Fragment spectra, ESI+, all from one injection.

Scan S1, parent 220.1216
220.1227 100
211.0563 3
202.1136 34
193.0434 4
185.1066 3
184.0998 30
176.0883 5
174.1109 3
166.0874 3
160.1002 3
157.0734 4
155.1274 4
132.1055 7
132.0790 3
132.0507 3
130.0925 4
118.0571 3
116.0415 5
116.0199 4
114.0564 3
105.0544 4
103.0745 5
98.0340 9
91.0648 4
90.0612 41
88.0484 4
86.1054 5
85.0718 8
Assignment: Mass differences fit 2 H2O to 184.0998. It comes off at 0.6 min.

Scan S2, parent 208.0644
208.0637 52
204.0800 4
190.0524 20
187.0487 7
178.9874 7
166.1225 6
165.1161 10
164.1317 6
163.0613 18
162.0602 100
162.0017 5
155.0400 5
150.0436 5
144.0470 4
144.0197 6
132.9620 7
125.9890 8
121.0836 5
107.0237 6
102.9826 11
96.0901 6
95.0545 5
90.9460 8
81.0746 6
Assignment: Ion C7H14NO4S+, likely [M+H]+ of C7H13NO4S; structure open. It comes off at 0.7 min.

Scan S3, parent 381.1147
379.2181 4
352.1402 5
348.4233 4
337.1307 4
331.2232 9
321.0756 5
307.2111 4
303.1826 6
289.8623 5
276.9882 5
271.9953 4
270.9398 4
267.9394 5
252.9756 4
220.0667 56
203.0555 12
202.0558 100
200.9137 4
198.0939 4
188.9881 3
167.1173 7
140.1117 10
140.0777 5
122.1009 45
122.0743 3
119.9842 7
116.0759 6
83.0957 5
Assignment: Best ion formula, uncertain: C12H26N2NaO6S2+. This scan alone may not settle the call. It comes off at 0.8 min.
Peak formulas, by exact mass: 167.1173 C9H15N2O+

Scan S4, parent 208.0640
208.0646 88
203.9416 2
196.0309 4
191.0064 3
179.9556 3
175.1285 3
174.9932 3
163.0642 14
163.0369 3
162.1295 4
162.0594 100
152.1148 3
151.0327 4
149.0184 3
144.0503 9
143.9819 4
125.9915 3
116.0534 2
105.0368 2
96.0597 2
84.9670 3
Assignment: Ion C7H14NO4S+, likely [M+H]+ of C7H13NO4S; structure open. This scan alone may not settle the call. It comes off at 1.4 min.
Peak formulas, by exact mass: 162.0594 C6H12NO2S+ (loss of CH2O2) | 208.0646 precursor

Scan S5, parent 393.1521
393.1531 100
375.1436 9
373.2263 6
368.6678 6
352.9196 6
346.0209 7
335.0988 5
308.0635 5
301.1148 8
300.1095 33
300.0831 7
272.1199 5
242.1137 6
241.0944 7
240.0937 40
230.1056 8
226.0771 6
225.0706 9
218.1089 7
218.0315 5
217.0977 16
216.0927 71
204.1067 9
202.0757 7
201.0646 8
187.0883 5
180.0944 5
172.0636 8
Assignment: Best ion formula, uncertain: C16H21N6O6+. This scan alone may not settle the call. It comes off at 2.3 min.
Peak formulas, by exact mass: 240.0937 C5H14N5O6+ | 242.1137 C10H16N3O4+ | 300.1095 C14H14N5O3+ (loss of C2H7NO3) | 308.0635 C11H10N5O6+ (loss of C5H11N) | 335.0988 C14H15N4O6+ (loss of C2H6N2) | 375.1436 C16H19N6O5+ (loss of H2O) | 393.1531 precursor
Structure candidates for C16H20N6O6 [M+H]+, most likely first: COC(=O)NC(C(=O)OC)C(O)Cc1c(C)nc2n(C)c3nc[nH]c3c(=O)n12, p=0.25 | not listed, p=0.75

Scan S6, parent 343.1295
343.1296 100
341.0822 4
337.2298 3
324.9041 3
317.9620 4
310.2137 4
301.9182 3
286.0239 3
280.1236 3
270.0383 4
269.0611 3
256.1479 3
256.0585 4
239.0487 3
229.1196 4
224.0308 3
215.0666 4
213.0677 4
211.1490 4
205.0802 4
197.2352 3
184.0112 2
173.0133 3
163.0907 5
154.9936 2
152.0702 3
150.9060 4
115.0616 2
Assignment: Best ion formula, uncertain: C18H19N2O5+. This scan alone may not settle the call. It comes off at 2.3 min.

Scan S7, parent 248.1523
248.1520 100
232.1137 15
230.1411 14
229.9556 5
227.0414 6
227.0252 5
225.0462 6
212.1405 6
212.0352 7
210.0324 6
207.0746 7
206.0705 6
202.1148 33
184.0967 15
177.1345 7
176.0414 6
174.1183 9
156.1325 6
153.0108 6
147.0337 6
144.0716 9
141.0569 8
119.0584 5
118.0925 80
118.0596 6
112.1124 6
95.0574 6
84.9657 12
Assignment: Mass differences fit H2O to 230.1411. Fragments with one fitting formula: 112.1124 C7H14N+. It comes off at 2.4 min.

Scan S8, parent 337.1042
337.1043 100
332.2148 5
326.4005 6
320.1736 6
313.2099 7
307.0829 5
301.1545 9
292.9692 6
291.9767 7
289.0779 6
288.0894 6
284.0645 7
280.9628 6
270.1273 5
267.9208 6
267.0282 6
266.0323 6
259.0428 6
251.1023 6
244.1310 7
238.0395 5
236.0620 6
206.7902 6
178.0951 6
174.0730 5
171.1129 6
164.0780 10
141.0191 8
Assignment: Best ion formula, uncertain: C18H18NaO5+. This ion alone may not settle the call. It comes off at 2.4 min.

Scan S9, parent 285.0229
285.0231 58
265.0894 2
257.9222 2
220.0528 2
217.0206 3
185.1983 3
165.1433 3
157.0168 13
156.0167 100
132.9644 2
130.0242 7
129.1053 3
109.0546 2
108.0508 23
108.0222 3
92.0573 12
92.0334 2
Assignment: Best ion formula, uncertain: C10H10ClN4O2S+. Some main peaks are unassigned, so the spectrum may be mixed. It comes off at 2.5 min.

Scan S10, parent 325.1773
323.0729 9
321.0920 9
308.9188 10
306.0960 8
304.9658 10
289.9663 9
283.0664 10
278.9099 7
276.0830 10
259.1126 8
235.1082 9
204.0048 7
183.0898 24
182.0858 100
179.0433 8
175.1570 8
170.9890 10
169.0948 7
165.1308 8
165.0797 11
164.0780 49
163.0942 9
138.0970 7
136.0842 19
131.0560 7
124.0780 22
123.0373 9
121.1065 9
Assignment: Best ion formula, uncertain: C16H25N2O5+. This scan alone may not settle the call. Some main peaks are unassigned, so the spectrum may be mixed. It comes off at 2.6 min.

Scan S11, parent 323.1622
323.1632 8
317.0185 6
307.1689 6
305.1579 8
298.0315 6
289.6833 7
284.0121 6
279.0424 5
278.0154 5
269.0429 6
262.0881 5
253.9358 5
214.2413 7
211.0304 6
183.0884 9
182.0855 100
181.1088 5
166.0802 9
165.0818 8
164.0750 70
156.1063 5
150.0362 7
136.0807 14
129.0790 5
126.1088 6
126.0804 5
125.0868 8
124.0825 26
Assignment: Best ion formula, uncertain: C16H23N2O5+. This scan alone may not settle the call. Some main peaks are unassigned, so the spectrum may be mixed. It comes off at 2.6 min.

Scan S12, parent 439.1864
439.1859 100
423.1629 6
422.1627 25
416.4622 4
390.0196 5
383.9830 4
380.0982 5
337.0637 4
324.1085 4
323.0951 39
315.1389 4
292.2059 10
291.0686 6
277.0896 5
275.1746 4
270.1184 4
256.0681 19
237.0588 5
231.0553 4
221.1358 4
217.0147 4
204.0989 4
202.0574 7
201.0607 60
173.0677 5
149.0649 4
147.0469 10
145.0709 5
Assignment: Best ion formula, uncertain: C24H27N2O6+. This scan alone may not settle the call. It comes off at 2.7 min.
Peak formulas, by exact mass: 275.1746 C16H23N2O2+ | 292.2059 C21H26N+ | 315.1389 C22H19O2+ | 422.1627 C24H24NO6+ (loss of NH3) | 439.1859 precursor

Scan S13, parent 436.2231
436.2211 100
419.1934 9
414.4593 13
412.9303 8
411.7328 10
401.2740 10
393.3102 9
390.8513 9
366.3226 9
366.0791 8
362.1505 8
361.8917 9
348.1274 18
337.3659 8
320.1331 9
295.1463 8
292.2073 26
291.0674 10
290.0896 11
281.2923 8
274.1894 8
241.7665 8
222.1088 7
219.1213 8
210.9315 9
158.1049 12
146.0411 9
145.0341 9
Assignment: Ion formula C25H30N3O4+; adduct and structure open. This scan alone may not settle the call. It comes off at 2.8 min.

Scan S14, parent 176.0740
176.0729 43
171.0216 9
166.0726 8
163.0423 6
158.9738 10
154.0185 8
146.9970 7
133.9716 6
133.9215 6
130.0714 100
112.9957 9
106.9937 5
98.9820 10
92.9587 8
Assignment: Best ion formula, uncertain: C7H14NO2S+. This scan alone may not settle the call. It comes off at 2.9 min.

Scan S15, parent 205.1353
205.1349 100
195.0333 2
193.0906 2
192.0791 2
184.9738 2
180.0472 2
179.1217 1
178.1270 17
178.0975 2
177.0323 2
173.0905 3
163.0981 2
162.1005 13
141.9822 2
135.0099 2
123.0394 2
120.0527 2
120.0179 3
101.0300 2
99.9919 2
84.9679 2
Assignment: Best ion formula, uncertain: C12H17N2O+. This scan alone may not settle the call. It comes off at 3.0 min.

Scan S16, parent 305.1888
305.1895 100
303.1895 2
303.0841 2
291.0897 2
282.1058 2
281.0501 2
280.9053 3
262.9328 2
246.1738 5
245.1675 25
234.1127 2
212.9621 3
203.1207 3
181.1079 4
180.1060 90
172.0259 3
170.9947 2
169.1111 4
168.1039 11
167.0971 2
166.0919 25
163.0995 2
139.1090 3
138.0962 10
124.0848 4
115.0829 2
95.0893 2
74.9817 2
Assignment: Mass differences fit C2H4O2 to 245.1675. Candidate ion formulas, none certain: C15H30O4P+ 0.19. It comes off at 3.1 min.

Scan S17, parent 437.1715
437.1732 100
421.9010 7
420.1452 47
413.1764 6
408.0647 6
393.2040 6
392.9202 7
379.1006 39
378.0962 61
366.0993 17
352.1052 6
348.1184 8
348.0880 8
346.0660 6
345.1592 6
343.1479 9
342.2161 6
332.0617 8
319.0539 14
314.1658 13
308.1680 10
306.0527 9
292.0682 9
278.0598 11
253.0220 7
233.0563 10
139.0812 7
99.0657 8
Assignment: Best ion formula, uncertain: C24H25N2O6+. This scan alone may not settle the call. It comes off at 3.2 min.
Peak formulas, by exact mass: 233.0563 C11H9N2O4+ | 345.1592 C22H21N2O2+ (loss of C2H4O4) | 348.0880 C20H14NO5+ (loss of C4H11NO) | 366.0993 C20H16NO6+ (loss of C4H9N) | 378.0962 C21H16NO6+ (loss of C3H9N) | 420.1452 C24H22NO6+ (loss of NH3) | 437.1732 precursor

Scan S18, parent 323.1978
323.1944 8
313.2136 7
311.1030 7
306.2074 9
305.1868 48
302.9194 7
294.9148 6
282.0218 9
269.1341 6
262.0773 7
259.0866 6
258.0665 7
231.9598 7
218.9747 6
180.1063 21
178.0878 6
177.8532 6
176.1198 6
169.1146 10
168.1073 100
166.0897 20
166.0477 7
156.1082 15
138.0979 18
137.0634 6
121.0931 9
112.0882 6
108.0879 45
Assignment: Best ion formula, uncertain: C17H27N2O4+. This scan alone may not settle the call. Some main peaks are unassigned, so the spectrum may be mixed. It comes off at 3.2 min.

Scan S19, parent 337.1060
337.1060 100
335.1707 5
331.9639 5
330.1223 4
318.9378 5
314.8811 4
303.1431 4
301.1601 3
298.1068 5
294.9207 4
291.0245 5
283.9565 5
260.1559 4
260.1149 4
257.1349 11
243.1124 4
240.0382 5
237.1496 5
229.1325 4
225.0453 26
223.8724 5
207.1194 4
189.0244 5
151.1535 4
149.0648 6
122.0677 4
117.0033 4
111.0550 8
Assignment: Best ion formula, uncertain: C18H18NaO5+. This ion alone may not settle the call. It comes off at 3.3 min.

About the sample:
Organism: Homo sapiens
MS platform: impact
Method: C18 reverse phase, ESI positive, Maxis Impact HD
Time: day 12
Extract: ethanol-water (9:1)
Material: feces
Clinical group: healthy
Study: Malawi Legume Study
Accession: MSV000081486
